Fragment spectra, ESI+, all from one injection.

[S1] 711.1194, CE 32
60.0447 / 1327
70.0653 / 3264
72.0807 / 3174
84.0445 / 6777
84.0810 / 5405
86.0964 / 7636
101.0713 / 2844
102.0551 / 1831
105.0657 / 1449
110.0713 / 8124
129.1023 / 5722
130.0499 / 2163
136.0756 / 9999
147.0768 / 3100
Small ions: 147.0768 C5H11N2O3+, 136.0756 C8H10NO+, 130.0499 C5H8NO3+, 129.1023 C6H13N2O+, 110.0713 C5H8N3+, 105.0657 C3H9N2O2+, 102.0551 C4H8NO2+, 101.0713 C4H9N2O+, 86.0964 C5H12N+, 84.0810 C5H10N+, 84.0445 C4H6NO+, 72.0807 C4H10N+, 70.0653 C4H8N+, 60.0447 C2H6NO+. The spectrum may be mixed. Observed at 6.5 min.

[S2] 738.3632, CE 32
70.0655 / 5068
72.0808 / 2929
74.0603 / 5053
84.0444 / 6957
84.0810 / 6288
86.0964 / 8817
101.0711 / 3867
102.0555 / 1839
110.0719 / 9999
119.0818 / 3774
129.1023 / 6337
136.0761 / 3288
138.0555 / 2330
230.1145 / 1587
Small ions: 138.0555 C7H8NO2+, 136.0761 C8H10NO+, 129.1023 C6H13N2O+, 119.0818 C4H11N2O2+, 102.0555 C4H8NO2+, 101.0711 C4H9N2O+, 86.0964 C5H12N+, 84.0810 C5H10N+, 84.0444 C4H6NO+, 74.0603 C3H8NO+, 72.0808 C4H10N+, 70.0655 C4H8N+. Observed at 6.5 min.

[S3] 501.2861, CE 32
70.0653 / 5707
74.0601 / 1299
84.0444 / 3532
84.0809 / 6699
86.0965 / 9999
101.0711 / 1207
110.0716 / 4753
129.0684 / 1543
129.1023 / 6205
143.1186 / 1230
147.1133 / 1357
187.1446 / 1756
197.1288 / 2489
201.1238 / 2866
Small ions: 147.1133 C6H15N2O2+, 143.1186 C7H15N2O+, 129.1023 C6H13N2O+, 110.0716 C5H8N3+, 101.0711 C4H9N2O+, 86.0965 C5H12N+, 84.0809 C5H10N+, 84.0444 C4H6NO+, 74.0601 C3H8NO+, 70.0653 C4H8N+. Candidate ion formulas, none certain: C30H37N4O3+ (90% of fragment height). The spectrum may be mixed. Observed at 6.5 min.

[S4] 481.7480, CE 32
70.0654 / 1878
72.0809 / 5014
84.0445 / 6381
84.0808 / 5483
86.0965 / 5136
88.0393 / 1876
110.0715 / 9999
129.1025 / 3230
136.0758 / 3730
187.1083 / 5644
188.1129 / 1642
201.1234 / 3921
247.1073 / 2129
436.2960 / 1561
Small ions: 136.0758 C8H10NO+, 129.1025 C6H13N2O+, 110.0715 C5H8N3+, 88.0393 C3H6NO2+, 86.0965 C5H12N+, 84.0808 C5H10N+, 84.0445 C4H6NO+, 72.0809 C4H10N+, 70.0654 C4H8N+. The spectrum may be mixed. Observed at 6.5 min.

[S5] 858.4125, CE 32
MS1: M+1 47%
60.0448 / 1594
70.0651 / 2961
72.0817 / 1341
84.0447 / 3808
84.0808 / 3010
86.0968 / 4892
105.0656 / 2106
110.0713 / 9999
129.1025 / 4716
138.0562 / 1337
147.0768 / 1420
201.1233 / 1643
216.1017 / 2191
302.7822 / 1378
Small ions: 147.0768 C5H11N2O3+, 129.1025 C6H13N2O+, 110.0713 C5H8N3+, 105.0656 C3H9N2O2+, 86.0968 C5H12N+, 84.0808 C5H10N+, 84.0447 C4H6NO+, 70.0651 C4H8N+, 60.0448 C2H6NO+. Observed at 6.5 min.

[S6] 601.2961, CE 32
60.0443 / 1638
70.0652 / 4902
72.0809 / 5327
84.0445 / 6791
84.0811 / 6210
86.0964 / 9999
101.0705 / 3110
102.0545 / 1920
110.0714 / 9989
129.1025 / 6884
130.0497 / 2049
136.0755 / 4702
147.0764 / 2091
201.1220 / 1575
Small ions: 147.0764 C5H11N2O3+, 136.0755 C8H10NO+, 130.0497 C5H8NO3+, 129.1025 C6H13N2O+, 110.0714 C5H8N3+, 102.0545 C4H8NO2+, 101.0705 C4H9N2O+, 86.0964 C5H12N+, 84.0811 C5H10N+, 84.0445 C4H6NO+, 72.0809 C4H10N+, 70.0652 C4H8N+, 60.0443 C2H6NO+. Observed at 6.5 min.

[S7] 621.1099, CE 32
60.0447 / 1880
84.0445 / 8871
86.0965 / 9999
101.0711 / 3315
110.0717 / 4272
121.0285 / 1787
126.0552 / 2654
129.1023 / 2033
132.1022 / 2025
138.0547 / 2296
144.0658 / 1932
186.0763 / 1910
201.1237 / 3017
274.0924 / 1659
Small ions: 144.0658 C6H10NO3+, 138.0547 C7H8NO2+, 132.1022 C6H14NO2+, 129.1023 C6H13N2O+, 126.0552 C6H8NO2+, 110.0717 C5H8N3+, 101.0711 C4H9N2O+, 86.0965 C5H12N+, 84.0445 C4H6NO+, 60.0447 C2H6NO+. The spectrum may be mixed. Observed at 6.5 min.

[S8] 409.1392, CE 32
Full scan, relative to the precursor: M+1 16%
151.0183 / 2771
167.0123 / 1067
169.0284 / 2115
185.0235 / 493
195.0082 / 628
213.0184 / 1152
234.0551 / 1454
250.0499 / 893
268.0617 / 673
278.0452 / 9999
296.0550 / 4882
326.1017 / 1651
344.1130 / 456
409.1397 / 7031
Candidate ion formulas, none certain: C22H21N2O6+ (90% of fragment height); C14H25N4O8S+ (95% of fragment height). If right, neutral C22H20N2O6, [M+H]+. If C22H21N2O6+: fragments: 344.1130 C18H18NO6+, 326.1017 C18H16NO5+, 296.0550 C16H10NO5+, 268.0617 C15H10NO4+, 250.0499 C15H8NO3+, 234.0551 C15H8NO2+. Observed at 6.6 min.

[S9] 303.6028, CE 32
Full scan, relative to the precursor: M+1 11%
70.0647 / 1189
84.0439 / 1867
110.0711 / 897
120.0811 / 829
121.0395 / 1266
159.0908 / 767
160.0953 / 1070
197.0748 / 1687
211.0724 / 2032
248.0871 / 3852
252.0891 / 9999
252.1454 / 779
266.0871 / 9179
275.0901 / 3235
Small ions: 84.0439 C4H6NO+, 70.0647 C4H8N+. Observed at 6.6 min.

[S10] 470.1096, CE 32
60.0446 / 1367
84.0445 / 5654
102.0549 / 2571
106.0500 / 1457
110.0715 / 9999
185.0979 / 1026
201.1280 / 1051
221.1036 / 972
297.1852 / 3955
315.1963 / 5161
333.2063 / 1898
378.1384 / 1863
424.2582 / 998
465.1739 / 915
Small ions: 110.0715 C5H8N3+, 106.0500 C3H8NO3+, 102.0549 C4H8NO2+, 84.0445 C4H6NO+, 60.0446 C2H6NO+. The spectrum may be mixed. Observed at 6.6 min.

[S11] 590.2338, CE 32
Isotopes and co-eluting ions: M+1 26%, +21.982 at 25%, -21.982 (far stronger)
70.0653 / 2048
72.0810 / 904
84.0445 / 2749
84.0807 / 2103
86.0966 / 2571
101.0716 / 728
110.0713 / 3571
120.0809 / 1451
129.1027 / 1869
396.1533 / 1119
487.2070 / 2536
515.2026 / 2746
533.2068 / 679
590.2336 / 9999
Likely formula C27H33N7O7 ([M+Na]+, ion C27H33N7NaO7+). Another ion of the same compound would help confirm this. (p = 0.90). Observed at 6.6 min.
Peaks: 590.2336 = C27H33N7NaO7+ (precursor); 515.2026 = C25H28N6NaO5+; 487.2070 = C24H28N6NaO4+; 129.1027 = C6H13N2O+; 120.0809 = C8H10N+; 110.0713 = C5H8N3+; 101.0716 = C4H9N2O+; 86.0966 = C5H12N+; 84.0807 = C5H10N+; 84.0445 = C4H6NO+; 72.0810 = C4H10N+; 70.0653 = C4H8N+

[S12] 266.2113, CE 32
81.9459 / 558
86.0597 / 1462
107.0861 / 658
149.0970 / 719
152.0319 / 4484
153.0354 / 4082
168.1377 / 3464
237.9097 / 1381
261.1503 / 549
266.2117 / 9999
Tentative composition C16H28NO2+. A better scan would help confirm this. The spectrum may be mixed. Observed at 6.6 min.

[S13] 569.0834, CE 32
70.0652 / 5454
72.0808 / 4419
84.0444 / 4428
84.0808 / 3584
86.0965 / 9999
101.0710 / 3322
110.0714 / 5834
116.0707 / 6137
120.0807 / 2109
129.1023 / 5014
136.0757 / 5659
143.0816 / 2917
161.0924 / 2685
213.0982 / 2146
Small ions: 161.0924 C6H13N2O3+, 143.0816 C6H11N2O2+, 136.0757 C8H10NO+, 129.1023 C6H13N2O+, 120.0807 C8H10N+, 116.0707 C5H10NO2+, 110.0714 C5H8N3+, 101.0710 C4H9N2O+, 86.0965 C5H12N+, 84.0808 C5H10N+, 84.0444 C4H6NO+, 72.0808 C4H10N+, 70.0652 C4H8N+. The spectrum may be mixed. Observed at 6.7 min.

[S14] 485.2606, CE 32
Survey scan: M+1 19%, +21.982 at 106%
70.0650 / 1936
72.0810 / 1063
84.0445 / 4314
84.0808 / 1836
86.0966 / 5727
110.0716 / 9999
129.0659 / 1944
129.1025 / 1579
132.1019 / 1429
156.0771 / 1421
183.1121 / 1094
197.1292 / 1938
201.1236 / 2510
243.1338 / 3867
Likely formula C11H18N2O4 ([2M+H]+, ion C22H37N4O8+). Another ion of the same compound would help confirm this. (p = 0.74). Observed at 6.7 min.
Peaks: 243.1338 = C11H19N2O4+; 201.1236 = C9H17N2O3+; 197.1292 = C10H17N2O2+; 183.1121 = C9H15N2O2+; 156.0771 = C6H10N3O2+; 132.1019 = C6H14NO2+; 129.1025 = C6H13N2O+; 129.0659 = C5H9N2O2+; 110.0716 = C5H8N3+; 86.0966 = C5H12N+; 84.0808 = C5H10N+; 84.0445 = C4H6NO+; 72.0810 = C4H10N+; 70.0650 = C4H8N+

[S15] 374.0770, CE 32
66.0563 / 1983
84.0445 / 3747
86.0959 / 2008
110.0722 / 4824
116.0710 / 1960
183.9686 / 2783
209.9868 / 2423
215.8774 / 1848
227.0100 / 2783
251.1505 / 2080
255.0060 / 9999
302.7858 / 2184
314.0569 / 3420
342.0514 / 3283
Mass differences fit CH4O to 342.0514, C2H4O2 to 314.0569. Small ions: 116.0710 C5H10NO2+, 86.0959 C5H12N+, 84.0445 C4H6NO+. Observed at 6.7 min.

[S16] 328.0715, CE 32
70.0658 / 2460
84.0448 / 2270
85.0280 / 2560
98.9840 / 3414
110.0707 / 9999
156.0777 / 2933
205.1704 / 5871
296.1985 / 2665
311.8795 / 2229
Small ions: 85.0280 C4H5O2+, 84.0448 C4H6NO+, 70.0658 C4H8N+. Observed at 6.7 min.

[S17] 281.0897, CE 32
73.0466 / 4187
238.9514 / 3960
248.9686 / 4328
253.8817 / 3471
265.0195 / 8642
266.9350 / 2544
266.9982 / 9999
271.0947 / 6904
The ion is C11H18KN2O4+. Another ion of the same compound would help confirm this. Much of the strong signal is not assigned to this ion. Observed at 6.7 min.

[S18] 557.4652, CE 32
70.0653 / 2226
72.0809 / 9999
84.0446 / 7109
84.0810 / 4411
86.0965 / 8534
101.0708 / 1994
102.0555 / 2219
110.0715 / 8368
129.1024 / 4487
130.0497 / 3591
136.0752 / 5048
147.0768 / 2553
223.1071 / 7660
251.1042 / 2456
Small ions: 147.0768 C5H11N2O3+, 130.0497 C5H8NO3+, 129.1024 C6H13N2O+, 110.0715 C5H8N3+, 102.0555 C4H8NO2+, 101.0708 C4H9N2O+, 86.0965 C5H12N+, 84.0810 C5H10N+, 84.0446 C4H6NO+, 72.0809 C4H10N+, 70.0653 C4H8N+. The spectrum may be mixed. Observed at 6.7 min.

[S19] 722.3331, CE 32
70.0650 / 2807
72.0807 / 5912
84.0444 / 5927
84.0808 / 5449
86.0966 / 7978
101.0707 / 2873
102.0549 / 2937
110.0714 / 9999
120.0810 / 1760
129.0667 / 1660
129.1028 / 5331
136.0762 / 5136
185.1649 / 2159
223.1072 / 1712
Small ions: 136.0762 C8H10NO+, 129.1028 C6H13N2O+, 120.0810 C8H10N+, 110.0714 C5H8N3+, 102.0549 C4H8NO2+, 101.0707 C4H9N2O+, 86.0966 C5H12N+, 84.0808 C5H10N+, 84.0444 C4H6NO+, 72.0807 C4H10N+, 70.0650 C4H8N+. The spectrum may be mixed. Observed at 6.7 min.

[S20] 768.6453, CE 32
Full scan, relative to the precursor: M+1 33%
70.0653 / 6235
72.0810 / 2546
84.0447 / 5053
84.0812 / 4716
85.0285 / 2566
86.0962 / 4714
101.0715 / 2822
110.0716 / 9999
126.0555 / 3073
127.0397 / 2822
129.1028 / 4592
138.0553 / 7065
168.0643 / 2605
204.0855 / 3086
Small ions: 138.0553 C7H8NO2+, 129.1028 C6H13N2O+, 126.0555 C6H8NO2+, 110.0716 C5H8N3+, 101.0715 C4H9N2O+, 86.0962 C5H12N+, 85.0285 C4H5O2+, 84.0812 C5H10N+, 84.0447 C4H6NO+, 72.0810 C4H10N+, 70.0653 C4H8N+. Observed at 6.7 min.

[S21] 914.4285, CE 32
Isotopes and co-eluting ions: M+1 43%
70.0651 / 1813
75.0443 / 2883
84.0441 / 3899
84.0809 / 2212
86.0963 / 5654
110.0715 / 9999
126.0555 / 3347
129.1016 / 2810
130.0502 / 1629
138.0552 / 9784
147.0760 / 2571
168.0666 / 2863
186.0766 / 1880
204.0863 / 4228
Small ions: 147.0760 C5H11N2O3+, 138.0552 C7H8NO2+, 130.0502 C5H8NO3+, 126.0555 C6H8NO2+, 110.0715 C5H8N3+, 86.0963 C5H12N+, 84.0809 C5H10N+, 84.0441 C4H6NO+, 75.0443 C3H7O2+, 70.0651 C4H8N+. Observed at 6.7 min.

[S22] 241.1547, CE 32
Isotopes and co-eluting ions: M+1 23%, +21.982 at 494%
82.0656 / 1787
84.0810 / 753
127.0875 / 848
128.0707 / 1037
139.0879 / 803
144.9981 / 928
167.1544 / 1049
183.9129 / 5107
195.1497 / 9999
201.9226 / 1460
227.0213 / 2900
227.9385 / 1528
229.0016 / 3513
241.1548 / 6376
The ion is C12H21N2O3+. Observed at 6.7 min.

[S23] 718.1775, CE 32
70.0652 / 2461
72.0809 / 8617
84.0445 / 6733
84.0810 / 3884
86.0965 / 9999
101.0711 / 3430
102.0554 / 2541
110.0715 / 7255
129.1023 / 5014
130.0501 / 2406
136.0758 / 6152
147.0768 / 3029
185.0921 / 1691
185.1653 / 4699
Small ions: 147.0768 C5H11N2O3+, 136.0758 C8H10NO+, 130.0501 C5H8NO3+, 129.1023 C6H13N2O+, 110.0715 C5H8N3+, 102.0554 C4H8NO2+, 101.0711 C4H9N2O+, 86.0965 C5H12N+, 84.0810 C5H10N+, 84.0445 C4H6NO+, 72.0809 C4H10N+, 70.0652 C4H8N+. The spectrum may be mixed. Observed at 6.7 min.

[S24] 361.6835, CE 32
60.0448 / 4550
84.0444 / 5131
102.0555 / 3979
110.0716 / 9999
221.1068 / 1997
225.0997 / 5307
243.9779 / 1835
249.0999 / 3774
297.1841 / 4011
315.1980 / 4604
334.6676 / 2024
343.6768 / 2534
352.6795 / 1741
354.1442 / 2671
Small ions: 110.0716 C5H8N3+, 102.0555 C4H8NO2+, 84.0444 C4H6NO+, 60.0448 C2H6NO+. Observed at 6.7 min.

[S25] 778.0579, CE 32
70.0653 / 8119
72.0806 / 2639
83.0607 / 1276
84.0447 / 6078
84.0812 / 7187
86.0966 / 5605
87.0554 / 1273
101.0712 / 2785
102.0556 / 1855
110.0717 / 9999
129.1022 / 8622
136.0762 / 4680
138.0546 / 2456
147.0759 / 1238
Small ions: 136.0762 C8H10NO+, 129.1022 C6H13N2O+, 110.0717 C5H8N3+, 102.0556 C4H8NO2+, 101.0712 C4H9N2O+, 87.0554 C3H7N2O+, 86.0966 C5H12N+, 84.0812 C5H10N+, 84.0447 C4H6NO+, 83.0607 C4H7N2+, 72.0806 C4H10N+, 70.0653 C4H8N+. The spectrum may be mixed. Observed at 6.7 min.

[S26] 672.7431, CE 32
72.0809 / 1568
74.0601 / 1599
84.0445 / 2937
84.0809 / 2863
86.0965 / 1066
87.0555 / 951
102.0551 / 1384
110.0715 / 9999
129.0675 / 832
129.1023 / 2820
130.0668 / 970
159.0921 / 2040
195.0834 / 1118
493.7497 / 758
Small ions: 159.0921 C10H11N2+, 129.1023 C6H13N2O+, 110.0715 C5H8N3+, 102.0551 C4H8NO2+, 87.0555 C3H7N2O+, 86.0965 C5H12N+, 84.0809 C5H10N+, 84.0445 C4H6NO+, 74.0601 C3H8NO+, 72.0809 C4H10N+. The spectrum may be mixed. Observed at 6.7 min.

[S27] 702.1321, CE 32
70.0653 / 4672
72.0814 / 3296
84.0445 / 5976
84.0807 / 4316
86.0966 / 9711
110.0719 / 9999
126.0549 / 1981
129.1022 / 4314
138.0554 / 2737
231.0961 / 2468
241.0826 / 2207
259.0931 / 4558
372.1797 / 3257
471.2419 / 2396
Small ions: 138.0554 C7H8NO2+, 129.1022 C6H13N2O+, 126.0549 C6H8NO2+, 86.0966 C5H12N+, 84.0807 C5H10N+, 84.0445 C4H6NO+, 72.0814 C4H10N+, 70.0653 C4H8N+. The spectrum may be mixed. Observed at 6.7 min.

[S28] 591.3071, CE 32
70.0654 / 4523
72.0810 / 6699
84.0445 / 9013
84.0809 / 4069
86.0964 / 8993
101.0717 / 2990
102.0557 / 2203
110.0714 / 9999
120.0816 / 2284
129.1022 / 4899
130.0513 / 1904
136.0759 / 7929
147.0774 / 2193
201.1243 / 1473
Small ions: 136.0759 C8H10NO+, 129.1022 C6H13N2O+, 110.0714 C5H8N3+, 86.0964 C5H12N+, 84.0809 C5H10N+, 84.0445 C4H6NO+, 72.0810 C4H10N+, 70.0654 C4H8N+. Observed at 6.7 min.

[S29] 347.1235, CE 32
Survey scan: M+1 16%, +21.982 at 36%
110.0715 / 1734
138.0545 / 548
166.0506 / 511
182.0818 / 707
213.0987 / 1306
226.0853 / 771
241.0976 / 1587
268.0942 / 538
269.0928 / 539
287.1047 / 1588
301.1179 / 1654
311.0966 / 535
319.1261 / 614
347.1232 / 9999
Likely formula C17H18N2O6 ([M+H]+, ion C17H19N2O6+). Observed at 6.8 min.

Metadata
Species: Homo sapiens
Instrument: Thermo Q Exactive HF-X Orbitrap
Material: seminal plasma
Clinical group: low semen quality
Birth outcome: Live birth
This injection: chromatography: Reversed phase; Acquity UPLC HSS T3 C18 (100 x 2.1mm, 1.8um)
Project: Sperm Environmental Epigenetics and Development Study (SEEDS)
